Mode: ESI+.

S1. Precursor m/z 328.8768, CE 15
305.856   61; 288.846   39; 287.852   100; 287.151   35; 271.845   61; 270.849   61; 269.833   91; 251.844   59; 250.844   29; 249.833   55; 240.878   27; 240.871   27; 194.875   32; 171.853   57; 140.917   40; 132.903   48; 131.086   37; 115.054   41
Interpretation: By mass alone: 115.054 C9H7+. Formula: undetermined. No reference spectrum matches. Observed at 24.4 min.

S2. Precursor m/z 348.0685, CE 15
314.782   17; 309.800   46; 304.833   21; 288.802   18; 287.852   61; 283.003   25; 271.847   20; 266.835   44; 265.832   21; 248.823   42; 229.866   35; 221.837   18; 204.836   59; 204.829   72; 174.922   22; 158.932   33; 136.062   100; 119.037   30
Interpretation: Best ion formula, uncertain: C10H15N5O7P+. This spectrum alone may not be enough to confirm it. Some main peaks are unassigned, so the spectrum may be mixed. The spectrum may be mixed. Observed at 24.6 min.

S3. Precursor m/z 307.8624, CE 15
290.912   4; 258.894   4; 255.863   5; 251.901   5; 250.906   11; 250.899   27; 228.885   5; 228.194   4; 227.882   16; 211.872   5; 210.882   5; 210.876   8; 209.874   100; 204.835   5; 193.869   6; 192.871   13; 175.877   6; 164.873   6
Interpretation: Likely inorganic or metal-containing ion. A better scan would help confirm this. Observed at 24.7 min.

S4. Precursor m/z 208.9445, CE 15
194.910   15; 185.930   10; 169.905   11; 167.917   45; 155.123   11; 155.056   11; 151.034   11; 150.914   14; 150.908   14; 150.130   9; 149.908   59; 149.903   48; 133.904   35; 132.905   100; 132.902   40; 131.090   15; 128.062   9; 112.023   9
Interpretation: Likely inorganic or metal-containing ion. A better scan would help confirm this. Observed at 24.8 min.

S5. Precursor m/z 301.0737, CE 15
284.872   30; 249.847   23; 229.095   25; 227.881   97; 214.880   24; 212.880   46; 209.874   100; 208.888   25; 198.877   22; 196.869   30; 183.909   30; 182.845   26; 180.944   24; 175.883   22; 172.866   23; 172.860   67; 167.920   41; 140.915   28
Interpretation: The ion is C18H15NaOP+. Another ion of the same compound would help confirm this. Some main peaks are unassigned, so the spectrum may be mixed. Observed at 24.9 min.

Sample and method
Instrument: Waters SYNAPT G2-S
